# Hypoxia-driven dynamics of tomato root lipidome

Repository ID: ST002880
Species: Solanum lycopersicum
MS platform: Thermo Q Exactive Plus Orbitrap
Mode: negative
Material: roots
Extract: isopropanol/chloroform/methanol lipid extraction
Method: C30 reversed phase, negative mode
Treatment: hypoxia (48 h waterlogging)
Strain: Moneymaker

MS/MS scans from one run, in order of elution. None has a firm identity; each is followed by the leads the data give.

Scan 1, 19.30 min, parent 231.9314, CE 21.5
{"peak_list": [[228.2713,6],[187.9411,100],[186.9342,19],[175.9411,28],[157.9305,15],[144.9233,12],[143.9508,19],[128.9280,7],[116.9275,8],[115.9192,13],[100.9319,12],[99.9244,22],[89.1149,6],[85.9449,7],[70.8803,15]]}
Likely inorganic or metal-containing ion.

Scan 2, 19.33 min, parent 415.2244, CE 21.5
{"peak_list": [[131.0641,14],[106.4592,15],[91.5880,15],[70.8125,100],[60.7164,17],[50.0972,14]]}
Best ion formula, uncertain: C23H31N2O5-. This ion alone may not settle the call. Some main peaks are unassigned, so the spectrum may be mixed.

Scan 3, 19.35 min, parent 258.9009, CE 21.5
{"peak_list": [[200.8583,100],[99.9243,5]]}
Likely inorganic or metal-containing ion. A better scan would help confirm this.

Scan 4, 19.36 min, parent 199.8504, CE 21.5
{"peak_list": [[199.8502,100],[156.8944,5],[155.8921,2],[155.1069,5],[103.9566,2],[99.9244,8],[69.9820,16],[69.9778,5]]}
Likely inorganic or metal-containing ion.

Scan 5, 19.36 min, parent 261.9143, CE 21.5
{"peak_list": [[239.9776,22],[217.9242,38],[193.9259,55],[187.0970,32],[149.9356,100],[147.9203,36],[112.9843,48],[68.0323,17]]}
Likely inorganic or metal-containing ion.

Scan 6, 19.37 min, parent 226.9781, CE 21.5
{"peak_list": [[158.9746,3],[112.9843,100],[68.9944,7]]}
Likely inorganic or metal-containing ion. A better scan would help confirm this.

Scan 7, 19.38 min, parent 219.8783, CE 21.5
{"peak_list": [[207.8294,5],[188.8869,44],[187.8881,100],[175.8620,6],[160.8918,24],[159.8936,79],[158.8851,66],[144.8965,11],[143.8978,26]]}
Likely inorganic or metal-containing ion.

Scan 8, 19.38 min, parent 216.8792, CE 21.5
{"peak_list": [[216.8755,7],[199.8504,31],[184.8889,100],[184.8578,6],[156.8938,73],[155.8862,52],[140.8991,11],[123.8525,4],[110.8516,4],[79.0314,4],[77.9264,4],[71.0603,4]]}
Likely inorganic or metal-containing ion. The spectrum may be mixed.
